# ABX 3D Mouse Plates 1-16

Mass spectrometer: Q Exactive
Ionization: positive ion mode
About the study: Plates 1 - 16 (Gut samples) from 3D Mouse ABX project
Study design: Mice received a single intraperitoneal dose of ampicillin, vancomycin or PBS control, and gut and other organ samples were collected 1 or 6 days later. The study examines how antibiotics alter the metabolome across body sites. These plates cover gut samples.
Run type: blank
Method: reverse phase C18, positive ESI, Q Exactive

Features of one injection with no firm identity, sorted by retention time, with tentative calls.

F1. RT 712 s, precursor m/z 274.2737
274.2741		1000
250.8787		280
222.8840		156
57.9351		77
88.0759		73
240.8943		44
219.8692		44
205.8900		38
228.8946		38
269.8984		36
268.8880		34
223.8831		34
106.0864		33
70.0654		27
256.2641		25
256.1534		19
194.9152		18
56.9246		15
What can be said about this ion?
Ion formula C16H36NO2+; adduct and structure open.

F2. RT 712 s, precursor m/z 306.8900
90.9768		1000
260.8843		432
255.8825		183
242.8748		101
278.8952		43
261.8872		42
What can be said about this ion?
Reads as inorganic or metal-containing ion. Estimated probability 0.80.

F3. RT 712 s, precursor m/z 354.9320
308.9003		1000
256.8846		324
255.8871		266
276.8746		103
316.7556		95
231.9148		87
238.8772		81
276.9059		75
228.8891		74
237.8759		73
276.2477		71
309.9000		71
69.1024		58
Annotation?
Reads as inorganic or metal-containing ion. Estimated probability 0.80.

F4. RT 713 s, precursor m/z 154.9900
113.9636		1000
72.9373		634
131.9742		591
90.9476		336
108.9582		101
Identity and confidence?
Reads as inorganic or metal-containing ion. Estimated probability 0.80.

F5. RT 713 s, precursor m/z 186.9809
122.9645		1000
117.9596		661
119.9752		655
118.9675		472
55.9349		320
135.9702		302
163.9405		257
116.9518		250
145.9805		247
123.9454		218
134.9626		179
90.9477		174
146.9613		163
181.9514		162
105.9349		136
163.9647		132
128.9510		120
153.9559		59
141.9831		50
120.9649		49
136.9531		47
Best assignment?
Reads as inorganic or metal-containing ion. Estimated probability 0.80.

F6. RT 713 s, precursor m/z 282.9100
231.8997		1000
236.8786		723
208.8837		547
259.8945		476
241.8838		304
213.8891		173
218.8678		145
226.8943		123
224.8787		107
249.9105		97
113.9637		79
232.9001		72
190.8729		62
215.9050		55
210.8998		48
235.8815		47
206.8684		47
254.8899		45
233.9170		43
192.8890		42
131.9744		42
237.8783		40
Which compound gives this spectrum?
Reads as inorganic or metal-containing ion. Estimated probability 0.80.

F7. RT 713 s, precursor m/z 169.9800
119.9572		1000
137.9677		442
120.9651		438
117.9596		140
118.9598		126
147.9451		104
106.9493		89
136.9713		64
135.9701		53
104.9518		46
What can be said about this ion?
Reads as inorganic or metal-containing ion. Estimated probability 0.80.

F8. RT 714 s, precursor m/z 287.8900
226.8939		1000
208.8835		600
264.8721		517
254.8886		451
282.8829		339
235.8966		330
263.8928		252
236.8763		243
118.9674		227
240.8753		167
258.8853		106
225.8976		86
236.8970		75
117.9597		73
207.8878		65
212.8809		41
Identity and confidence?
Reads as inorganic or metal-containing ion. Estimated probability 0.80.

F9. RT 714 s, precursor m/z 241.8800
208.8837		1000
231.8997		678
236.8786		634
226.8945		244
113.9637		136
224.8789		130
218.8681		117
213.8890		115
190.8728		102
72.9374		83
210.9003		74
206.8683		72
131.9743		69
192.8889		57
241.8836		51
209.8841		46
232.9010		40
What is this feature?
Reads as inorganic or metal-containing ion. Estimated probability 0.80.

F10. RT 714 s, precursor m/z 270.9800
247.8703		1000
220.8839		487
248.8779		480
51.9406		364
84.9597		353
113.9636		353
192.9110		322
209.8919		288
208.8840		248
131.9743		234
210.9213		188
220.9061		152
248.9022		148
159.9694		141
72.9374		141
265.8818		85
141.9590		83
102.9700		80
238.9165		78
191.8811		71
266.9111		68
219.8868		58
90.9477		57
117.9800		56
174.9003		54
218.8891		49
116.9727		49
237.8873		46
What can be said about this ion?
Reads as inorganic or metal-containing ion. Estimated probability 0.65.

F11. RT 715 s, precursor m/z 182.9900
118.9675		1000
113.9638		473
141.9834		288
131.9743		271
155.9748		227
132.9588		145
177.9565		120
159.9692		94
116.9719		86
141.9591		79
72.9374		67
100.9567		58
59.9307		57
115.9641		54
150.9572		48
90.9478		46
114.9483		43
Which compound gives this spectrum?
Reads as inorganic or metal-containing ion. Estimated probability 0.80.

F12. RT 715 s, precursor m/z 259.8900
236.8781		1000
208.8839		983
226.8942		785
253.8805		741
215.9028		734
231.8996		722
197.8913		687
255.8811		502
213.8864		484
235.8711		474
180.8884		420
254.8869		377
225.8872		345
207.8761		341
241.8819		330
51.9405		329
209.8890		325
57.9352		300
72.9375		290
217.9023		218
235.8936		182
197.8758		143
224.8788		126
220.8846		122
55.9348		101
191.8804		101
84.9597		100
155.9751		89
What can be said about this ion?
Reads as inorganic or metal-containing ion. Estimated probability 0.80.

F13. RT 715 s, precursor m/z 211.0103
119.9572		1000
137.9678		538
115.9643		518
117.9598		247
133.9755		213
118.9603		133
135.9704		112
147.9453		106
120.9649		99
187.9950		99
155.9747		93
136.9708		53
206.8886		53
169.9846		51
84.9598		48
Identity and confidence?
Reads as inorganic or metal-containing ion. Estimated probability 0.80.

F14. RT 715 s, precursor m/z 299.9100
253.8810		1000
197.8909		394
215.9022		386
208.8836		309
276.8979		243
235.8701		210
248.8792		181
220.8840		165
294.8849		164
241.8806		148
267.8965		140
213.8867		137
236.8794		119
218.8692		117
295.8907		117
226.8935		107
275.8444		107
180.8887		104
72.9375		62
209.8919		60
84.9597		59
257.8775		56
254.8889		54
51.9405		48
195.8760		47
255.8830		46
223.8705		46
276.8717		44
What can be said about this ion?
Reads as inorganic or metal-containing ion. Estimated probability 0.80.

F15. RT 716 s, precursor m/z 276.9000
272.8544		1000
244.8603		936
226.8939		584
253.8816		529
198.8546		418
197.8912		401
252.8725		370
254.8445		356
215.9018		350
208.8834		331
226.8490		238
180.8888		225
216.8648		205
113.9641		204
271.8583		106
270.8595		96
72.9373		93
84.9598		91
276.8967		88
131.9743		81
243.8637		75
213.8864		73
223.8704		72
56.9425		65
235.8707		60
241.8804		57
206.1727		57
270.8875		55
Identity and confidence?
Reads as inorganic or metal-containing ion. Estimated probability 0.80.
